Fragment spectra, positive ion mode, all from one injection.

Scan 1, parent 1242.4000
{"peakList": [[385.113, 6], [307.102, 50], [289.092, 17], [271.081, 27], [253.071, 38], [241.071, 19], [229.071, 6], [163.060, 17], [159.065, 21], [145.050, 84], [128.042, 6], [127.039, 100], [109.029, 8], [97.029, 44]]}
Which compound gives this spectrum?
By mass alone: 127.039 C6H7O3+, 109.029 C6H5O2+, 97.029 C5H5O2+. Observed at 5.3 min.

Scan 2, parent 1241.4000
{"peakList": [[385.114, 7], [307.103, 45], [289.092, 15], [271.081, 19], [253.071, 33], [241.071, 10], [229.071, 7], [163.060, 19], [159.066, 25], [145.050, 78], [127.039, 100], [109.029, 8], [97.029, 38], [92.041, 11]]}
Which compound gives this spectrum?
By mass alone: 127.039 C6H7O3+, 109.029 C6H5O2+, 97.029 C5H5O2+. Observed at 5.3 min.

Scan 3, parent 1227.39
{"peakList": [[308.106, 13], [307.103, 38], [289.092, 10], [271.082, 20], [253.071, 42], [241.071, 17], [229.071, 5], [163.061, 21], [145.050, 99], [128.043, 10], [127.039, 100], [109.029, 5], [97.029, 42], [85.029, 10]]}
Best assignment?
By mass alone: 127.039 C6H7O3+, 97.029 C5H5O2+, 85.029 C4H5O2+. Observed at 5.3 min.

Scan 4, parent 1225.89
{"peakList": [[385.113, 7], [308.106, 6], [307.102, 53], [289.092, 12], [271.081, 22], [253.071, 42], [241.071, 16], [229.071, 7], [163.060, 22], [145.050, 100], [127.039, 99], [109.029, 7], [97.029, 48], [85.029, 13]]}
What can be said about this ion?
By mass alone: 127.039 C6H7O3+, 109.029 C6H5O2+, 97.029 C5H5O2+, 85.029 C4H5O2+. Observed at 5.3 min.

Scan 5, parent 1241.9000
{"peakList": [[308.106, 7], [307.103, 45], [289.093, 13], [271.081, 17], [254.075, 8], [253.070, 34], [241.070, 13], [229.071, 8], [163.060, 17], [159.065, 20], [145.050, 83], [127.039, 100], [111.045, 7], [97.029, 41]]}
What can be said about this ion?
By mass alone: 127.039 C6H7O3+, 111.045 C6H7O2+, 97.029 C5H5O2+. Observed at 5.3 min.

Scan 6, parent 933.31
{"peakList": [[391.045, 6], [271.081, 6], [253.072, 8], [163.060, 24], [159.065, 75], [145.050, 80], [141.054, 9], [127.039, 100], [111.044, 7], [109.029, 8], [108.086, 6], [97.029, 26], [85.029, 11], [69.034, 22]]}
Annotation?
By mass alone: 127.039 C6H7O3+, 111.044 C6H7O2+, 109.029 C6H5O2+, 97.029 C5H5O2+, 85.029 C4H5O2+, 69.034 C4H5O+. Observed at 5.3 min.

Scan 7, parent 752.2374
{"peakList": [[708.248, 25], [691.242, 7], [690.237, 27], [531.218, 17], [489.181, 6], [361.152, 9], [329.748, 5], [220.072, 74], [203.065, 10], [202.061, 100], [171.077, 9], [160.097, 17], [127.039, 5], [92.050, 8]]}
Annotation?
By mass alone: 171.077 C7H11N2O3+, 160.097 C7H14NO3+, 92.050 C6H6N+. Observed at 5.3 min.

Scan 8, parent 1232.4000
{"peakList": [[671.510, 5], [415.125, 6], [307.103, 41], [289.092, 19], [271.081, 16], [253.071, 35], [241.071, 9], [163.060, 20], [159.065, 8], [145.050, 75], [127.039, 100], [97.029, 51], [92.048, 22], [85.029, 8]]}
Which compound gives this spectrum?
By mass alone: 127.039 C6H7O3+, 97.029 C5H5O2+, 85.029 C4H5O2+. Observed at 5.4 min.

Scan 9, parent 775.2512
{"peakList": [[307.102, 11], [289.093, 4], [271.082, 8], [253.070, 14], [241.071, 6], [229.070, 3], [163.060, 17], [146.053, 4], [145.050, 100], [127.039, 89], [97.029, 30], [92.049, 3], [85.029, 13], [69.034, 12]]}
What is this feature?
By mass alone: 127.039 C6H7O3+, 97.029 C5H5O2+, 85.029 C4H5O2+. Observed at 5.4 min.

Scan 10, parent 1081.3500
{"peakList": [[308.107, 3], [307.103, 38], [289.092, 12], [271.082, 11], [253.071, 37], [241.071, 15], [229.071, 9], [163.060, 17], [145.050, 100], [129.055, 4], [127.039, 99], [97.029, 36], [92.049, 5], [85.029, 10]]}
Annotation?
By mass alone: 127.039 C6H7O3+, 97.029 C5H5O2+, 85.029 C4H5O2+. Observed at 5.4 min.

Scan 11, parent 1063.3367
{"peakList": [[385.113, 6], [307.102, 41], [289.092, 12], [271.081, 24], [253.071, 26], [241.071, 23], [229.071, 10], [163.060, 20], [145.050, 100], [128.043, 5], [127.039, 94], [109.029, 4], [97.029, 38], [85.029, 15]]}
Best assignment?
By mass alone: 127.039 C6H7O3+, 97.029 C5H5O2+, 85.029 C4H5O2+. Observed at 5.4 min.

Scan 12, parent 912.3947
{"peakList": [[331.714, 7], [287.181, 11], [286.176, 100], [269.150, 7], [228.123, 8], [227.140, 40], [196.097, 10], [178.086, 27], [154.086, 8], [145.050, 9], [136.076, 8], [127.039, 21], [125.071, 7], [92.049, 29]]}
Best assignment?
By mass alone: 127.039 C6H7O3+, 125.071 C6H9N2O+. Observed at 5.4 min.

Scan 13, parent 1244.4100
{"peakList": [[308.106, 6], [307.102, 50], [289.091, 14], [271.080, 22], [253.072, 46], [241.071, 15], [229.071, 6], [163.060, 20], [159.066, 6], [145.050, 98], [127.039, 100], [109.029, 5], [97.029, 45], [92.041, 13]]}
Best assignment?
By mass alone: 127.039 C6H7O3+, 109.029 C6H5O2+, 97.029 C5H5O2+. Observed at 5.4 min.

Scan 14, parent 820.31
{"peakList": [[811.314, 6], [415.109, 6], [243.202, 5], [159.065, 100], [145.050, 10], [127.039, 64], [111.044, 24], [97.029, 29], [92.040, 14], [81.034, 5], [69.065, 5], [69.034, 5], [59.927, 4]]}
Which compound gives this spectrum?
By mass alone: 127.039 C6H7O3+, 111.044 C6H7O2+, 97.029 C5H5O2+. Observed at 5.4 min.

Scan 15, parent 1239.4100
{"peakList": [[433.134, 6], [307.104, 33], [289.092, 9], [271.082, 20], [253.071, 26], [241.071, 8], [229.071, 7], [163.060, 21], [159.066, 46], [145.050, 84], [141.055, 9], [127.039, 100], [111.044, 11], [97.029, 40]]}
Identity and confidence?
By mass alone: 141.055 C7H9O3+, 127.039 C6H7O3+, 111.044 C6H7O2+, 97.029 C5H5O2+. Observed at 5.4 min.

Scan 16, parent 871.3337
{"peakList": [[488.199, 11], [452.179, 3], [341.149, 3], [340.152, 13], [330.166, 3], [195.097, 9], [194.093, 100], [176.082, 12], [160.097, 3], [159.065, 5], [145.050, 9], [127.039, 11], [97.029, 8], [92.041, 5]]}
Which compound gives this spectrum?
By mass alone: 127.039 C6H7O3+, 97.029 C5H5O2+. Observed at 5.4 min.

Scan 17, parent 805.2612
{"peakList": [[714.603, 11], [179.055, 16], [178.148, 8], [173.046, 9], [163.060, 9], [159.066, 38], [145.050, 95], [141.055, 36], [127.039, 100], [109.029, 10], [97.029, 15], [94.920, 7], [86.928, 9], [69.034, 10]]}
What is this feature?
By mass alone: 141.055 C7H9O3+, 127.039 C6H7O3+, 109.029 C6H5O2+, 97.029 C5H5O2+, 69.034 C4H5O+. Observed at 5.4 min.

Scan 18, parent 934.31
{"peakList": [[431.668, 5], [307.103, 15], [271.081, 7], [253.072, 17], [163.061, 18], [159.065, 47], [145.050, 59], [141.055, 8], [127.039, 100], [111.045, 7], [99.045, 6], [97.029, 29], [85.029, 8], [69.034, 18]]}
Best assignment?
By mass alone: 127.039 C6H7O3+, 111.045 C6H7O2+, 99.045 C5H7O2+, 97.029 C5H5O2+, 85.029 C4H5O2+, 69.034 C4H5O+. Observed at 5.4 min.

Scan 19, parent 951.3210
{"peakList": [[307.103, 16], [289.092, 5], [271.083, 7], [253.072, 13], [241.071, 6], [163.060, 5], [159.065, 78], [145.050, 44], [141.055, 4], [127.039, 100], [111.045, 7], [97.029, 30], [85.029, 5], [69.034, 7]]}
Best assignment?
By mass alone: 127.039 C6H7O3+, 111.045 C6H7O2+, 97.029 C5H5O2+, 69.034 C4H5O+. Observed at 5.6 min.

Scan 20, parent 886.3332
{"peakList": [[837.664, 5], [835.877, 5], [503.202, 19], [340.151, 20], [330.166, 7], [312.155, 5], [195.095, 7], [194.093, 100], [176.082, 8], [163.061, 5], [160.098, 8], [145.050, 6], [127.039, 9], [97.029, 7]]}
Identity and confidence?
By mass alone: 160.098 C7H14NO3+, 127.039 C6H7O3+, 97.029 C5H5O2+. Observed at 5.6 min.

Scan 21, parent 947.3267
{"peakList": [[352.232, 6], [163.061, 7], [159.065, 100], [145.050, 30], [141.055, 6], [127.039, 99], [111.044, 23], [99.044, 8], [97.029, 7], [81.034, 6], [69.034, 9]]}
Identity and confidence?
By mass alone: 127.039 C6H7O3+, 111.044 C6H7O2+, 99.044 C5H7O2+, 97.029 C5H5O2+, 81.034 C5H5O+, 69.034 C4H5O+. Observed at 5.6 min.

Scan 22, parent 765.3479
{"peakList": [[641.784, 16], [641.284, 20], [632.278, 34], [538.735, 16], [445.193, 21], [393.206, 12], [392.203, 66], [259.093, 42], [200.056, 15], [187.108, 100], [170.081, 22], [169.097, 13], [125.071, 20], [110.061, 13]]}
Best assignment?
By mass alone: 125.071 C6H9N2O+, 110.061 C6H8NO+. Observed at 5.6 min.

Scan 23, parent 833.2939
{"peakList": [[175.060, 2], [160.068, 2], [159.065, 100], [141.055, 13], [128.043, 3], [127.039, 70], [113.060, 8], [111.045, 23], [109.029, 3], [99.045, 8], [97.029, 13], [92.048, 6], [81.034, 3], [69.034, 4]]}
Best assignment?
By mass alone: 127.039 C6H7O3+, 113.060 C6H9O2+, 111.045 C6H7O2+, 99.045 C5H7O2+, 97.029 C5H5O2+. Observed at 5.6 min.

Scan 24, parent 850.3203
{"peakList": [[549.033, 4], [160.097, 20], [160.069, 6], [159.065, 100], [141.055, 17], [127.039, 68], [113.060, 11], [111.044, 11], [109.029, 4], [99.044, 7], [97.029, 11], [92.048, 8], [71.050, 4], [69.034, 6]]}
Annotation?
By mass alone: 141.055 C7H9O3+, 127.039 C6H7O3+, 113.060 C6H9O2+, 111.044 C6H7O2+, 99.044 C5H7O2+, 97.029 C5H5O2+, 69.034 C4H5O+. Observed at 5.7 min.

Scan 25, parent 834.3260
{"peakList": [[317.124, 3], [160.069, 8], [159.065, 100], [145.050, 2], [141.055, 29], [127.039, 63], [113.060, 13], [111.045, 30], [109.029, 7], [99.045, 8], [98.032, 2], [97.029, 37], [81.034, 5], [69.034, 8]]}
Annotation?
By mass alone: 127.039 C6H7O3+, 113.060 C6H9O2+, 111.045 C6H7O2+, 109.029 C6H5O2+, 99.045 C5H7O2+, 97.029 C5H5O2+, 81.034 C5H5O+, 69.034 C4H5O+. Observed at 5.7 min.

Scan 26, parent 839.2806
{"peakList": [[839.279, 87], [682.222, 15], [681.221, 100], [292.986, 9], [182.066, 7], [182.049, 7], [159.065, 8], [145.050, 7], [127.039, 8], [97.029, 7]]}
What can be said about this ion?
By mass alone: 127.039 C6H7O3+, 97.029 C5H5O2+. Observed at 5.7 min.

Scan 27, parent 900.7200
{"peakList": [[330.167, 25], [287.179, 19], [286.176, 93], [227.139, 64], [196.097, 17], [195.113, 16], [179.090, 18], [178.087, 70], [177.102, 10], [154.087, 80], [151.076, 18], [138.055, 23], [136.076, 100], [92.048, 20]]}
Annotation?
By mass alone: 154.087 C8H12NO2+, 136.076 C8H10NO+. Possible markers: 136.076 (tyrosine immonium). Observed at 5.7 min.

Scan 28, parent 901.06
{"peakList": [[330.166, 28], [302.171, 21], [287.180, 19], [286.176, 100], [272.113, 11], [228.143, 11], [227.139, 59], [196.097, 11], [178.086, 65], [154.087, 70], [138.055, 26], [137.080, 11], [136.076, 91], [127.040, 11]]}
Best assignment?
By mass alone: 154.087 C8H12NO2+, 138.055 C7H8NO2+, 127.040 C6H7O3+. Observed at 5.7 min.

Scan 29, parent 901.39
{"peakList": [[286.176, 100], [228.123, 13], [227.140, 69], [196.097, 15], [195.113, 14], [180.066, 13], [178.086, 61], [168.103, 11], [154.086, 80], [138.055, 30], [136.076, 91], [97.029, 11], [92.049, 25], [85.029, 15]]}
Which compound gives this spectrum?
By mass alone: 168.103 C9H14NO2+, 138.055 C7H8NO2+, 97.029 C5H5O2+, 85.029 C4H5O2+. Observed at 5.7 min.

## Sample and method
Species: Nostoc punctiforme
Instrument: Q Exactive
Preparation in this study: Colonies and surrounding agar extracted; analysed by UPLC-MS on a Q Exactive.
This injection: strain: ATCC 29133 (PCC 73102); genotype: wild type
Data set: Nostoc punctiforme ATCC 29133
Repository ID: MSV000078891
